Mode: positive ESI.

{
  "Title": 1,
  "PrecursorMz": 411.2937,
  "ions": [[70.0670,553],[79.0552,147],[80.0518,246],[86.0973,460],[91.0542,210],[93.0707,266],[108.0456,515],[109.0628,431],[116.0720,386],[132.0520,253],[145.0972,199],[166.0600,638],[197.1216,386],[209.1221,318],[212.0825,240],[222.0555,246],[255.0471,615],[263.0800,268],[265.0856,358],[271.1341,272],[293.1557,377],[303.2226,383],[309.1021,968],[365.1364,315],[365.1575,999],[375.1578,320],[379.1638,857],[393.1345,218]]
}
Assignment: By mass alone: 116.0720 C5H10NO2+, 108.0456 C6H6NO+, 93.0707 C7H9+, 91.0542 C7H7+, 86.0973 C5H12N+, 79.0552 C6H7+. Retention time: 629 s.

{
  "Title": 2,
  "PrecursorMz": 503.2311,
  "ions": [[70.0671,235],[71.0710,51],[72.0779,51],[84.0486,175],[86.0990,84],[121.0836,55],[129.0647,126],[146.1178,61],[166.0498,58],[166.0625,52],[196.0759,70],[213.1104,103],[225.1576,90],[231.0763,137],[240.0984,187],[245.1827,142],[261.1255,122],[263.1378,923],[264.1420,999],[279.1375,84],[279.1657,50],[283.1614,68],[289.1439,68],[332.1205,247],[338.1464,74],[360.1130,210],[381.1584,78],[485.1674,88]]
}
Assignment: Ion C24H32N5O7+, likely [M+H]+ of C24H31N5O7; structure open. Likely class: Polypeptides. The selected precursor is its M+1 isotope peak. Retention time: 623 s.

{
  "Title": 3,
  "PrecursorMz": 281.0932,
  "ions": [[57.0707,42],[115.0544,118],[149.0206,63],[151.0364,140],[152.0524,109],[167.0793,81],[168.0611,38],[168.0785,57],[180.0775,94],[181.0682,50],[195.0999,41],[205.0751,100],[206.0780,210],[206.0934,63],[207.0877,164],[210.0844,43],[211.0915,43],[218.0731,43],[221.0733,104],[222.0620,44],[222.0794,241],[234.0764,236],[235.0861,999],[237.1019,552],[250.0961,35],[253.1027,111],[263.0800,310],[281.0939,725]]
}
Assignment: Precursor loses C2H4O2 to 221.0733, C5H7NO3 to 152.0524. By mass alone: 115.0544 C9H7+. Retention time: 630 s.

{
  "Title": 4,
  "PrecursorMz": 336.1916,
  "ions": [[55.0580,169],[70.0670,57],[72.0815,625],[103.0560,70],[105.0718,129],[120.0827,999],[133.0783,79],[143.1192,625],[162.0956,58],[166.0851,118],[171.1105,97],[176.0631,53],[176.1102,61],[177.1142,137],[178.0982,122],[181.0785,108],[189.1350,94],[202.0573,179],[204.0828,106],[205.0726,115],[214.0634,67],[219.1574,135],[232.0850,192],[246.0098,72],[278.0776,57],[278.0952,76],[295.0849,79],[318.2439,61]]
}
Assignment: Ion C17H26N3O4+, likely [M+H]+ of C17H25N3O4; structure open. Retention time: 624 s.
Candidates for C17H25N3O4 [M+H]+, with the chance of each: Val-Ala-Phe, CC(NC(=O)C(N)C(C)C)C(=O)NC(Cc1ccccc1)C(=O)O (0.20); Ala-Val-Phe, CC(N)C(=O)NC(C(=O)NC(Cc1ccccc1)C(=O)O)C(C)C (0.16); Val-Phe-Ala, CC(NC(=O)C(Cc1ccccc1)NC(=O)C(N)C(C)C)C(=O)O (0.03); none of these (0.61)
Annotated peaks: 72.0815 = C4H10N+; 143.1192 = C7H15N2O+; 166.0851 = C9H12NO2+; 178.0982 = C9H12N3O+

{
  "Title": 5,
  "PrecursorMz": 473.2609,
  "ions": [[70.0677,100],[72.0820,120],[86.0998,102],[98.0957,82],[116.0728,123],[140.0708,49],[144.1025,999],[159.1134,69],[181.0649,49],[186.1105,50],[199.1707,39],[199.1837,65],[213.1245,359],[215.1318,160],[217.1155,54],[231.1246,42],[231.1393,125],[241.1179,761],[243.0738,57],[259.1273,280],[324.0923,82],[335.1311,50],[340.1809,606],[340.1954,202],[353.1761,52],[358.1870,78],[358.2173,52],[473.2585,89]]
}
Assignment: By mass alone: 98.0957 C6H12N+, 72.0820 C4H10N+. Retention time: 629 s.

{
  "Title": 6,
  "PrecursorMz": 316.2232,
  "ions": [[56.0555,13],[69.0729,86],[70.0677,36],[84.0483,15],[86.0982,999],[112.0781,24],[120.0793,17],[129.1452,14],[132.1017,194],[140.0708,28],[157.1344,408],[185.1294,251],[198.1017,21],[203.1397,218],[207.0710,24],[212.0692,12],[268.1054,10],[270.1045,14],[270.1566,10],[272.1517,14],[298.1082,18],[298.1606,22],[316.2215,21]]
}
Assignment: Ion C15H30N3O4+, likely [M+H]+ of C15H29N3O4; structure open. This scan alone may not settle the call. Retention time: 630 s.
Candidates for C15H29N3O4 [M+H]+, with the chance of each: Leu-Ala-Leu, CC(C)CC(N)C(=O)NC(C)C(=O)NC(CC(C)C)C(=O)O (0.12); none of these (0.88)
Annotated peaks: 132.1017 = C6H14NO2+; 157.1344 = C8H17N2O+; 185.1294 = C9H17N2O2+; 203.1397 = C9H19N2O3+; 316.2215 = C15H30N3O4+ precursor

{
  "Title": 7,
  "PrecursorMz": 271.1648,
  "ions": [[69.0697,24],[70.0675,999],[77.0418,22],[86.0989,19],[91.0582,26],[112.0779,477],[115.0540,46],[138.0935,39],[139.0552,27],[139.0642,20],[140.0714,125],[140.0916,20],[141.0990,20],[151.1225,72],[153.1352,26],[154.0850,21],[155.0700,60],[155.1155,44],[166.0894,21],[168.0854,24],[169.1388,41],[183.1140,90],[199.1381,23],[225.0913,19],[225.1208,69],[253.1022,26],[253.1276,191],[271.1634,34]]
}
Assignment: Ion C13H23N2O4+, likely [M+H]+ of C13H22N2O4; structure open. Some main peaks are unassigned, so the spectrum may be mixed. Retention time: 626 s.

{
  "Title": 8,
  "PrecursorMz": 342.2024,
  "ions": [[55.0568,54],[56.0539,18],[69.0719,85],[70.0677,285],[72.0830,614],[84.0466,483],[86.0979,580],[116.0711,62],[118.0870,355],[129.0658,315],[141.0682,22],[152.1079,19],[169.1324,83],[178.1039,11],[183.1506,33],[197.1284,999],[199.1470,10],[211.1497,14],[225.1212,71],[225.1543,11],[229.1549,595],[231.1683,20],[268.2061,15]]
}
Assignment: Ion C16H28N3O5+, likely [M+H]+ of C16H27N3O5; structure open. Retention time: 624 s.
Annotated peaks: 116.0711 = C5H10NO2+; 118.0870 = C5H12NO2+; 129.0658 = C5H9N2O2+; 169.1324 = C9H17N2O+; 197.1284 = C10H17N2O2+; 229.1549 = C11H21N2O3+

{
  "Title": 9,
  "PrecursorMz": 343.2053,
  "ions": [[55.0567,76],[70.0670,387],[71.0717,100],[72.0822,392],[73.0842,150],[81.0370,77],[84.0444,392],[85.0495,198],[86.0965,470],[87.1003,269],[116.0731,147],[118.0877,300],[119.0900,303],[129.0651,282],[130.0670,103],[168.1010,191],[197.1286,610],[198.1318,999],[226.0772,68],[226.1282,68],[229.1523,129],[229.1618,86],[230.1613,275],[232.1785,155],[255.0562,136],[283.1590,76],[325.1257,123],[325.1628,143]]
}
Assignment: Ion formula probably C16H28N3O5+. The selected precursor is its M+1 isotope peak. Retention time: 625 s.

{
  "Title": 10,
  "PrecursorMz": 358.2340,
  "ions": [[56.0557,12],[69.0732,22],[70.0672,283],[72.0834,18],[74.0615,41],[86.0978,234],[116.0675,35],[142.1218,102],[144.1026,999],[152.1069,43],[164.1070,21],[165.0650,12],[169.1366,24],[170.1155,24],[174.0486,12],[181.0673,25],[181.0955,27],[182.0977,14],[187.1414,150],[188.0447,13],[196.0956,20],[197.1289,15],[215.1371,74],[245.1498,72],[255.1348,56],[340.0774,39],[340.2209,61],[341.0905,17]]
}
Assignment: Tentative formulas, best first: C17H32N3O5+ 0.13. Retention time: 630 s.

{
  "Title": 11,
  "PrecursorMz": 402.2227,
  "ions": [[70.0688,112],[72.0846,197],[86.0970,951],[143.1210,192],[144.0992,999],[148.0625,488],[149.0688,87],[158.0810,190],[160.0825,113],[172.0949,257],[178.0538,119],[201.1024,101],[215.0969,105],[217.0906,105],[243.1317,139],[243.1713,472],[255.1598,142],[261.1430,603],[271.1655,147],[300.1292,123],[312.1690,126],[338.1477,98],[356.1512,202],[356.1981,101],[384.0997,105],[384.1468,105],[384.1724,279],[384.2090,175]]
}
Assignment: By mass alone: 86.0970 C5H12N+. Retention time: 630 s.

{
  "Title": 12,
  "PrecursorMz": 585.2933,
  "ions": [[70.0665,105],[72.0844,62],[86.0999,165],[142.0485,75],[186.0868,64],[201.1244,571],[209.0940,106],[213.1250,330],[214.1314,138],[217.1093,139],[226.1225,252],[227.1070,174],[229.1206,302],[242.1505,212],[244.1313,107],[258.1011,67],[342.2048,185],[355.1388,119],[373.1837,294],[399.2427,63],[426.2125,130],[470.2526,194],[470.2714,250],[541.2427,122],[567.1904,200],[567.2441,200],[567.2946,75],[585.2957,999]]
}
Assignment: By mass alone: 70.0665 C4H8N+. Retention time: 628 s.

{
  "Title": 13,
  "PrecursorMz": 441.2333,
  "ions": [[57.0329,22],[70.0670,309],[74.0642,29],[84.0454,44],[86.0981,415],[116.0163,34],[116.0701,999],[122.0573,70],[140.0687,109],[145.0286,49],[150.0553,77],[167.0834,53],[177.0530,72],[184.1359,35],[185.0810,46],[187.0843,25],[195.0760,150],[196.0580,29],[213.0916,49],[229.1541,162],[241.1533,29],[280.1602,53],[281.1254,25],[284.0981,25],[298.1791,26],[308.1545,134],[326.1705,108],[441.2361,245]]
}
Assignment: Ion C20H33N4O7+, likely [M+H]+ of C20H32N4O7; structure open. Retention time: 626 s.
Candidates for C20H32N4O7 [M+H]+, with the chance of each: CCC(C)C(NC(=O)C(NC(=O)C1CCC(=O)N1)C(C)O)C(=O)N1CCCC1C(=O)O (in silico) (0.05); CC(C)CC(NC(=O)C(NC(=O)C1CCC(=O)N1)C(C)O)C(=O)N1CCCC1C(=O)O (in silico) (0.05); none of these (0.90)
Annotated peaks: 84.0454 = C4H6NO+; 116.0701 = C5H10NO2+; 145.0286 = C9H5O2+; 150.0553 = C8H8NO2+; 195.0760 = C9H11N2O3+; 213.0916 = C14H13O2+; 229.1541 = C11H21N2O3+; 326.1705 = C15H24N3O5+; 441.2361 = C20H33N4O7+ precursor

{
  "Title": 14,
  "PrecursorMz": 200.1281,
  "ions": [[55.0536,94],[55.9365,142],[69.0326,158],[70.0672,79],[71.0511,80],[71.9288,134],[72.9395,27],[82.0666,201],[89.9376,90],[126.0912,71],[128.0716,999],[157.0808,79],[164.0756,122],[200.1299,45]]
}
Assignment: Ion formula probably C10H18NO3+. Another ion of the same compound would help confirm this. Retention time: 627 s.
Annotated peaks: 55.0536 = C4H7+; 69.0326 = C4H5O+; 126.0912 = C7H12NO+; 128.0716 = C6H10NO2+; 200.1299 = C10H18NO3+ precursor

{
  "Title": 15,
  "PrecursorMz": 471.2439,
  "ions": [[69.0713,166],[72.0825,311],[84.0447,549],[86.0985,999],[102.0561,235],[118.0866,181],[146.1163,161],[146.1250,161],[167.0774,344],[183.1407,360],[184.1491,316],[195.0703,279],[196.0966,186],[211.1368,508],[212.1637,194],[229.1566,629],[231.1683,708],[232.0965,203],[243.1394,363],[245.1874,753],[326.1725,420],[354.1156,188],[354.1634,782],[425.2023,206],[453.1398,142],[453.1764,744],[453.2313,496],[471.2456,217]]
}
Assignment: Ion formula probably C21H35N4O8+. Retention time: 623 s.
Annotated peaks: 84.0447 = C4H6NO+; 102.0561 = C4H8NO2+; 118.0866 = C5H12NO2+; 196.0966 = C10H14NO3+; 212.1637 = C12H22NO2+; 229.1566 = C11H21N2O3+; 232.0965 = C13H14NO3+; 243.1394 = C16H19O2+; 245.1874 = C12H25N2O3+; 326.1725 = C15H24N3O5+; 354.1634 = C16H24N3O6+; 425.2023 = C19H29N4O7+; 453.2313 = C21H33N4O7+; 471.2456 = C21H35N4O8+ precursor

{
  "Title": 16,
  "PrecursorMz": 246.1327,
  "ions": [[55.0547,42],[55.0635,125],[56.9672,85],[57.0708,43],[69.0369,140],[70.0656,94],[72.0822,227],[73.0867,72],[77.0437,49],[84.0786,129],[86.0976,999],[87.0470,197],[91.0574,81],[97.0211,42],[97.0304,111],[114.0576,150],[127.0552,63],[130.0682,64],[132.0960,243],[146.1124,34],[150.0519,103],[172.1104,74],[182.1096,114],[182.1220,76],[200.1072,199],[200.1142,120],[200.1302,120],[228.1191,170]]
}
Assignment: Ion C11H20NO5+, likely [M+H]+ of C11H19NO5; structure open. Retention time: 626 s.

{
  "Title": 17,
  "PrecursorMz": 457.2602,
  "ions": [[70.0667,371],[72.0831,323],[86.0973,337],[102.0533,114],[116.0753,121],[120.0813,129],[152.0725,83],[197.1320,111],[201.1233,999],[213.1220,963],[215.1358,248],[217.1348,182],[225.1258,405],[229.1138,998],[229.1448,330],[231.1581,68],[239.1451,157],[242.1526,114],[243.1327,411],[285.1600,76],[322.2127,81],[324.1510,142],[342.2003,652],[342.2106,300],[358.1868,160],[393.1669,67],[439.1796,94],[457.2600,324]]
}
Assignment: By mass alone: 120.0813 C8H10N+, 86.0973 C5H12N+. Retention time: 627 s.

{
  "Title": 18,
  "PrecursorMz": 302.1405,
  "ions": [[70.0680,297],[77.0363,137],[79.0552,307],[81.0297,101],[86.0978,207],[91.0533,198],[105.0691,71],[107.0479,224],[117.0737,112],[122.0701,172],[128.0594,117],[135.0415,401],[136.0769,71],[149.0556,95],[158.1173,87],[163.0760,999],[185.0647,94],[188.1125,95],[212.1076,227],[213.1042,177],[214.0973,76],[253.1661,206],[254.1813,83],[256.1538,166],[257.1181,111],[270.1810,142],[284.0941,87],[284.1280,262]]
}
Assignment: By mass alone: 136.0769 C8H10NO+, 86.0978 C5H12N+, 79.0552 C6H7+. Retention time: 627 s.

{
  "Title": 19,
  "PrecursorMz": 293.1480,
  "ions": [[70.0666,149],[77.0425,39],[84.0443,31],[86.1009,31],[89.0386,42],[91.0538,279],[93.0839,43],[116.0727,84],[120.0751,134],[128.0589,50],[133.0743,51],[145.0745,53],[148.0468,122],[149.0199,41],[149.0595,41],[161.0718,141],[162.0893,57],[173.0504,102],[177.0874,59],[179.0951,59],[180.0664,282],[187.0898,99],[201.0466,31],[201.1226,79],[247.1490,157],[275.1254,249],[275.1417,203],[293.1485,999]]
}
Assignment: Ion formula probably C13H22N2NaO4+. This scan alone may not settle the call. Retention time: 626 s.
Annotated peaks: 84.0443 = C4H6NO+; 89.0386 = C7H5+; 91.0538 = C7H7+; 133.0743 = C6H10N2Na+; 145.0745 = C7H10N2Na+; 149.0199 = C6H6NaO3+; 149.0595 = C9H9O2+; 161.0718 = C9H9N2O+; 162.0893 = C8H13NNaO+; 180.0664 = C9H10NO3+; 293.1485 = C13H22N2NaO4+ precursor

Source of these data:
Source given for the study: vinegar
Instrument: Agilent 5977B,  TripleTOF5600
Material: commercial vinegar
Title: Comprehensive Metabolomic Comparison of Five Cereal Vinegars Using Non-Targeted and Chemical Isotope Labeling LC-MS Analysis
Keywords: GC-MS, LC-MS
Accession: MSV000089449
